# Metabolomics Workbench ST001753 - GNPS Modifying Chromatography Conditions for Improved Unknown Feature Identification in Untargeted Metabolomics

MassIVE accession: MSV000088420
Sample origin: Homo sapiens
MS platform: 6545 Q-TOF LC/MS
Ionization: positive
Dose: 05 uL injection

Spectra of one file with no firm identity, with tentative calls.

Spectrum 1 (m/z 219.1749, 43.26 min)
91.053:4 105.070:5[C8H9+] 117.069:7[C9H9+] 119.085:5[C9H11+] 121.062:6 121.102:7[C9H13+ loss of C6H10O] 131.087:5 133.100:10[C10H13+ loss of C5H10O] 159.116:15[C12H15+ loss of C3H8O] 161.133:8[C12H17+ loss of C3H6O] 175.146:5 188.120:3 203.143:61[C14H19O+ loss of CH4] 219.174:100[C15H23O+ (precursor)]
ID: Tentatively 3,5-Di-tert-butyl-4-hydroxybenzyl alcohol, CC(C)(C)c1cc(CO)cc(C(C)(C)C)c1O (C15H24O2, [M+H-H2O]+). Likely class: Benzene and substituted derivatives. Estimated probability 0.61.
Structure candidates for C15H24O2 [M+H-H2O]+, most likely first: 3,5-Di-tert-butyl-4-hydroxybenzyl alcohol, CC(C)(C)c1cc(CO)cc(C(C)(C)C)c1O: 0.61; 2,6-di-tert-butyl-4-methoxyphenol, COc1cc(C(C)(C)C)c(O)c(C(C)(C)C)c1: 0.03; not listed: 0.36

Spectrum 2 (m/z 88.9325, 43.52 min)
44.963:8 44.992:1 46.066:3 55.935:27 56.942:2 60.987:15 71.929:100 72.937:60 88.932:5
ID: Reads as inorganic or metal-containing ion. Estimated probability 0.80.

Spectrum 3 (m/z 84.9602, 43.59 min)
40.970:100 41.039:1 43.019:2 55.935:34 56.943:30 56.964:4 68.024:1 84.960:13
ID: Reads as inorganic or metal-containing ion. Estimated probability 0.80.

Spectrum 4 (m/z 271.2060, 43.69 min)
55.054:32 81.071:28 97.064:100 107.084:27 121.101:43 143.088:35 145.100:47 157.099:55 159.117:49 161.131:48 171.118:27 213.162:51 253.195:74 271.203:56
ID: Neutral losses: H2O to 253.195. By mass alone: 159.117 C12H15+, 121.101 C9H13+, 55.054 C4H7+. No formula scored well. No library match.

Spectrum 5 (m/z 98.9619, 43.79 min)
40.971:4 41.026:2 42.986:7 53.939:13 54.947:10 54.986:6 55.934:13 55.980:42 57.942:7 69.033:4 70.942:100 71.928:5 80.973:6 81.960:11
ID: Reads as inorganic or metal-containing ion. Estimated probability 0.80.

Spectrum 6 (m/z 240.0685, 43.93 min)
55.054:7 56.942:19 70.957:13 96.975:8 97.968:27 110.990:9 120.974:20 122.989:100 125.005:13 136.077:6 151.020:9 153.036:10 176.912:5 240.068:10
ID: Reads as iron adduct ion (FeC10H18NO2+). Estimated probability 0.81.

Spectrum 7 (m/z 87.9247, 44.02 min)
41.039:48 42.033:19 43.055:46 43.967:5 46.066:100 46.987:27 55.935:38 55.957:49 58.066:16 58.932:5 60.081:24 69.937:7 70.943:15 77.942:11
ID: No formula scored well. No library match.

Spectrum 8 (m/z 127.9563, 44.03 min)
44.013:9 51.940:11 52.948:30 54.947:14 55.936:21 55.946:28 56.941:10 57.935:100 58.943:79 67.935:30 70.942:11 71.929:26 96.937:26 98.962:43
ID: Reads as inorganic or metal-containing ion. Estimated probability 0.80.

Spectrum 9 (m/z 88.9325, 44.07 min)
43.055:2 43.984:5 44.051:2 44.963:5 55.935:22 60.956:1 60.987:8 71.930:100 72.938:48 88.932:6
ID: Reads as inorganic or metal-containing ion. Estimated probability 0.80.

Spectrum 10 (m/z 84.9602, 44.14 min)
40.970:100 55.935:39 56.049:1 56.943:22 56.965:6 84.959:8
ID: Reads as inorganic or metal-containing ion. Estimated probability 0.80.

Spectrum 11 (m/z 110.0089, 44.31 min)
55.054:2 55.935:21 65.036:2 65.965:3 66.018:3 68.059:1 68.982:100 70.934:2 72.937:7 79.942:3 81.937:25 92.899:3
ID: Reads as inorganic or metal-containing ion. Estimated probability 0.80.

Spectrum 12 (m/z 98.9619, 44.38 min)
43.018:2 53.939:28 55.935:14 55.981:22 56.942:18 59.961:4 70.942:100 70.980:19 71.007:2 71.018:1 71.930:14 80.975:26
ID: Reads as inorganic or metal-containing ion. Estimated probability 0.80.

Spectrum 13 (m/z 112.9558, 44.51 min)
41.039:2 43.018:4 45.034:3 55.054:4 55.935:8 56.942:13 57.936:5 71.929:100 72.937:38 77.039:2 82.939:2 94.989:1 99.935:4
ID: Reads as inorganic or metal-containing ion. Estimated probability 0.80.

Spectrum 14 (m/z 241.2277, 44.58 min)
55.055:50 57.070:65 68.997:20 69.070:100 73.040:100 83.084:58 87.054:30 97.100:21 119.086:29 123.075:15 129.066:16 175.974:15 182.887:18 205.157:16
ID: By mass alone: 73.040 C2H5N2O+, 69.070 C5H9+, 57.070 C4H9+. Formula candidates: C14H29N2O+ (score 0.13, explains 32%). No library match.

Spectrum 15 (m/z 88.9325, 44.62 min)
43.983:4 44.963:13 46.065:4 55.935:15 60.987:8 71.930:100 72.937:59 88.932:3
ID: Reads as inorganic or metal-containing ion. Estimated probability 0.80.

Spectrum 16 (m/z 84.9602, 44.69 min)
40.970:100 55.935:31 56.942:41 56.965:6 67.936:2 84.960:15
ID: Reads as inorganic or metal-containing ion. Estimated probability 0.80.

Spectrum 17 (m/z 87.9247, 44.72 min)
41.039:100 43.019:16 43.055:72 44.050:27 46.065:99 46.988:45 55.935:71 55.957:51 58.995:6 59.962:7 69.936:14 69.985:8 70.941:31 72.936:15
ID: No formula scored well. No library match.

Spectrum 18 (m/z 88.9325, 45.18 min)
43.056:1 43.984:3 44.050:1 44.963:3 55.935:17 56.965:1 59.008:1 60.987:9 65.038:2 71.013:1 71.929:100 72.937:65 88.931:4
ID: Reads as inorganic or metal-containing ion. Estimated probability 0.80.

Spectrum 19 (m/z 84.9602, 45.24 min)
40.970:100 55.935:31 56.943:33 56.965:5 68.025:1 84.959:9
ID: Reads as inorganic or metal-containing ion. Estimated probability 0.80.

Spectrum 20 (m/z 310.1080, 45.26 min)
43.018:4 57.072:3 101.024:3 103.054:29[C8H7+] 119.049:66[C8H7O+] 120.044:5[C7H6NO+] 133.065:7[C9H9O+] 222.092:20[C15H12NO+ loss of C3H4O3] 223.041:3 250.087:49[C16H12NO2+ loss of C2H4O2] 264.103:5 292.096:100[C18H14NO3+ loss of H2O] 293.099:4 310.105:36[C18H16NO4+ (precursor)]
ID: Tentatively O=C(O)CCc1nc(-c2ccc(O)cc2)c(-c2ccccc2)o1 (C18H15NO4, [M+H]+). Likely class: Azoles. Estimated probability 0.53.
Structure candidates for C18H15NO4 [M+H]+, most likely first: O=C(O)CCc1nc(-c2ccc(O)cc2)c(-c2ccccc2)o1: 0.53; O=C(O)CCc1nc(-c2ccccc2)c(-c2ccc(O)cc2)o1: 0.11; not listed: 0.36

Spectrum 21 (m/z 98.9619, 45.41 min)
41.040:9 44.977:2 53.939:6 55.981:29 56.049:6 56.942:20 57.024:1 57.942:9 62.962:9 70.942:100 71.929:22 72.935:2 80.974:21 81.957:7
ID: Reads as inorganic or metal-containing ion. Estimated probability 0.80.

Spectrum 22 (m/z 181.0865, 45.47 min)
43.018:33[C2H3O+] 43.054:25[C3H7+] 55.054:30[C4H7+] 71.049:100[C4H7O+] 81.034:27[C5H5O+] 83.049:27[C5H7O+ loss of C5H6O2] 91.054:19[C7H7+ loss of C3H6O3] 94.942:30 121.026:18 133.003:21 133.911:23 139.035:18 163.074:30[C10H11O2+ loss of H2O] 181.083:49
ID: C10H13O3+; most likely C10H12O3 as [M+H]+. No structure assigned. Estimated probability 0.74.
Structure candidates for C10H12O3 [M+H]+, most likely first: 1-(2,4-Dihydroxyphenyl)-1-butanone, CCCC(=O)c1ccc(O)cc1O: 0.07; (3-methyl-2H-1,4-benzodioxin-3-yl)methanol, CC1(CO)COc2ccccc2O1: 0.03; not listed: 0.90

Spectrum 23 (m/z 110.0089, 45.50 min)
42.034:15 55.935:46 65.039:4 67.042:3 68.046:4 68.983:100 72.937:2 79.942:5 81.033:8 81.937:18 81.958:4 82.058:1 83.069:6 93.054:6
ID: Reads as inorganic or metal-containing ion. Estimated probability 0.80.

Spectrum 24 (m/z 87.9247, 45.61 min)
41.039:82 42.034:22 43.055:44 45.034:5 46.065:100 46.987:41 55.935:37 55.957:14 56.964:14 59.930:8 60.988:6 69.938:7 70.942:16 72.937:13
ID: No formula scored well. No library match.

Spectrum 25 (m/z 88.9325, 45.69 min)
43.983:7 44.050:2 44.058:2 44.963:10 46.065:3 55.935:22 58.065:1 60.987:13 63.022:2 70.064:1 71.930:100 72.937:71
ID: Reads as inorganic or metal-containing ion. Estimated probability 0.80.

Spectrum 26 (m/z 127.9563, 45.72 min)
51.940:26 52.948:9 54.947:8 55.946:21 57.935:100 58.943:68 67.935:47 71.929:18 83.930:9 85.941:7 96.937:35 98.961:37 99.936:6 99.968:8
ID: Reads as inorganic or metal-containing ion. Estimated probability 0.80.

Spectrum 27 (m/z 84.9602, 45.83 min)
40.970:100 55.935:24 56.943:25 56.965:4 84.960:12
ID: Reads as inorganic or metal-containing ion. Estimated probability 0.80.

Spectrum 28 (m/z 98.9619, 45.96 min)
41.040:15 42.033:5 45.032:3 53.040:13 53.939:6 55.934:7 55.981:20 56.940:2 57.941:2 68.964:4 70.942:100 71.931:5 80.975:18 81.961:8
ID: Reads as inorganic or metal-containing ion. Estimated probability 0.80.

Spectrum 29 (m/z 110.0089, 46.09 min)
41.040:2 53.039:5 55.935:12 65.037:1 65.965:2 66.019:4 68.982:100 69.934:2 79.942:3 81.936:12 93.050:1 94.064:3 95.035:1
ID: Reads as inorganic or metal-containing ion. Estimated probability 0.80.
